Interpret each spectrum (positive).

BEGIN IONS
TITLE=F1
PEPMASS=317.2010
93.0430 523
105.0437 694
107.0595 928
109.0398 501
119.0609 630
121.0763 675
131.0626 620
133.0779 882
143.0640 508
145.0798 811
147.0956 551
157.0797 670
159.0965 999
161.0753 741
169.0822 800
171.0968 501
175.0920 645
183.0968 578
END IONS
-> Low-mass fragments fit 121.0763 C7H9N2+, 119.0609 C7H7N2+, 109.0398 C5H5N2O+. No confident formula. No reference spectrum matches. RT = 351 s

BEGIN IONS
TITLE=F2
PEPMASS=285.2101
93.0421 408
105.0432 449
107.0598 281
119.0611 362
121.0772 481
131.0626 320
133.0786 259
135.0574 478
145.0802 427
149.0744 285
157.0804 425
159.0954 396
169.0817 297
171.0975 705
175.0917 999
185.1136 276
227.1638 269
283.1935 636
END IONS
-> No confident formula. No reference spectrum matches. RT = 354 s

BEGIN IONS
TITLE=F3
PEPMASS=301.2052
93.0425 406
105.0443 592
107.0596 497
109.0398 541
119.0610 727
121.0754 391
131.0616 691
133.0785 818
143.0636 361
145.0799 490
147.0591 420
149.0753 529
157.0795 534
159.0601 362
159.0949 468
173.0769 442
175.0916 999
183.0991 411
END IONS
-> No confident formula. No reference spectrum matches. RT = 367 s

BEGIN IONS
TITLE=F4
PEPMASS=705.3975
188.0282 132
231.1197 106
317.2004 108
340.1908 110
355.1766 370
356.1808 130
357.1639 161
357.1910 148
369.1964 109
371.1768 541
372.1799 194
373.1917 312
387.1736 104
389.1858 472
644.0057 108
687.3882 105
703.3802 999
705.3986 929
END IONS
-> No confident formula. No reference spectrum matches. RT = 374 s

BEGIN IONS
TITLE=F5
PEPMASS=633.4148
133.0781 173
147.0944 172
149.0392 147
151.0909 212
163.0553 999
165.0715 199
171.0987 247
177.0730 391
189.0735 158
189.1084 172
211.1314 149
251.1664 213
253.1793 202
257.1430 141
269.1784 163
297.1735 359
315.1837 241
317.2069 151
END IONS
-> Best ion formula, uncertain: C40H57O6+. This ion alone may not settle the call. Much of the strong signal is not assigned to this ion. RT = 375 s

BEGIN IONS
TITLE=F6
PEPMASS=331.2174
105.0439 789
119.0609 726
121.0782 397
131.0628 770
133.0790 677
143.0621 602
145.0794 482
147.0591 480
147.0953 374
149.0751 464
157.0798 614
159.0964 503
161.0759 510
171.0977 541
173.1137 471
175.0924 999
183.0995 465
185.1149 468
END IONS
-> Low-mass fragments fit 119.0609 C7H7N2+. No confident formula. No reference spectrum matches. RT = 376 s

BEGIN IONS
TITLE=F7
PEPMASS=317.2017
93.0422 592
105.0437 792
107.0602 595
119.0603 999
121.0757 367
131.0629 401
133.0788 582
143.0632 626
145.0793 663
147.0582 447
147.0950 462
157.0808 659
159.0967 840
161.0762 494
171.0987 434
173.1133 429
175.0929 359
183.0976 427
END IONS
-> Low-mass fragments fit 121.0757 C7H9N2+, 119.0603 C7H7N2+, 107.0602 C6H7N2+. No confident formula. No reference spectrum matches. RT = 380 s

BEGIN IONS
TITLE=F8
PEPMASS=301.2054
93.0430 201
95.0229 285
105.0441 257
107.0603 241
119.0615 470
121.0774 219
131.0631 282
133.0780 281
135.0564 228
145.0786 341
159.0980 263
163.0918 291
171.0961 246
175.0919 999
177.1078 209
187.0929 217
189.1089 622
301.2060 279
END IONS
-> No confident formula. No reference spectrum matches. RT = 388 s

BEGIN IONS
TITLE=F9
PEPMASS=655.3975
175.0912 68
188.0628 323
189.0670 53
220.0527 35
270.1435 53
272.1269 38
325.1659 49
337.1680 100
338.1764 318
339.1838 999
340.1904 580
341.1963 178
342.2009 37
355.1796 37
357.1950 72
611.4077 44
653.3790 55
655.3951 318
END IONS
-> Best ion formula, uncertain: C40H56NaO6+. Much of the strong signal is not assigned to this ion. RT = 394 s

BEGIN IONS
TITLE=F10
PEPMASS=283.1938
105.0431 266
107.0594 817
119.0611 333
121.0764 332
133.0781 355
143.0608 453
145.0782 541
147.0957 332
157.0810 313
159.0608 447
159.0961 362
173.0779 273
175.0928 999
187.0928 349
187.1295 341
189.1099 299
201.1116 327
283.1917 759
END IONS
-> Low-mass fragments fit 143.0608 C9H7N2+, 121.0764 C7H9N2+. No confident formula. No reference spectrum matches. RT = 399 s

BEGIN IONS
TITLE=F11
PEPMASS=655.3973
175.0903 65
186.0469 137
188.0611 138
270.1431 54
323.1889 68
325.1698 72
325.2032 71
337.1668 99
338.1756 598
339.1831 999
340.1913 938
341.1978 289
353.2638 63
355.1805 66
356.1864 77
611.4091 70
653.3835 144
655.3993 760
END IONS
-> Best ion formula, uncertain: C40H56NaO6+. A better scan would help confirm this. RT = 425 s

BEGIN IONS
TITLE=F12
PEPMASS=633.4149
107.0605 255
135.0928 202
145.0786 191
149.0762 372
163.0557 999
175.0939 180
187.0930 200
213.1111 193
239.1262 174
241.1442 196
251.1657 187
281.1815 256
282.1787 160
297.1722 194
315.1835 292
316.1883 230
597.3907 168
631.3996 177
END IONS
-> Best ion formula, uncertain: C40H57O6+. This ion alone may not settle the call. Much of the strong signal is not assigned to this ion. RT = 426 s

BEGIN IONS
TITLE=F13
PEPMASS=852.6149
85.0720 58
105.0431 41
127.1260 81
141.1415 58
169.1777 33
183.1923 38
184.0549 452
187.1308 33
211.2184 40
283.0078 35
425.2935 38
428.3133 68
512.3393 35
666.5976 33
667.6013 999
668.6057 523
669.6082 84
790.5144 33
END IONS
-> Best ion formula, uncertain: C48H87NO9P+. (p = 0.52). RT = 426 s.
Peaks: 428.3133 C20H47NO6P+; 667.6013 C45H79O3+

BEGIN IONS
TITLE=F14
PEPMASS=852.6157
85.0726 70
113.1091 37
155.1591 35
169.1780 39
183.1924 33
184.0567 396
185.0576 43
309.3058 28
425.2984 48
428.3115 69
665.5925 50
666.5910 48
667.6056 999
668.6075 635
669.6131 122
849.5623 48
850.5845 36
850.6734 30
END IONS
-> Best ion formula, uncertain: C48H87NO9P+. RT = 463 s

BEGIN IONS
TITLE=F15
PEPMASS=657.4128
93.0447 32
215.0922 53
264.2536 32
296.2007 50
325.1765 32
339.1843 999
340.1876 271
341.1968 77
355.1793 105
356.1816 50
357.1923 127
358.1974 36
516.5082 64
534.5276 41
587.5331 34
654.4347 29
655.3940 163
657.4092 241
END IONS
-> Candidate ion formulas, none certain: C37H57N2O8+, score 0.21. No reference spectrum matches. RT = 492 s

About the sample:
MS platform: maXis
Extract: dichloromethane-methanol (1:1)
Method: C18 reverse phase, ESI positive, maXis
Run type: standard
Title: Sarcophyton coral samples from Palau
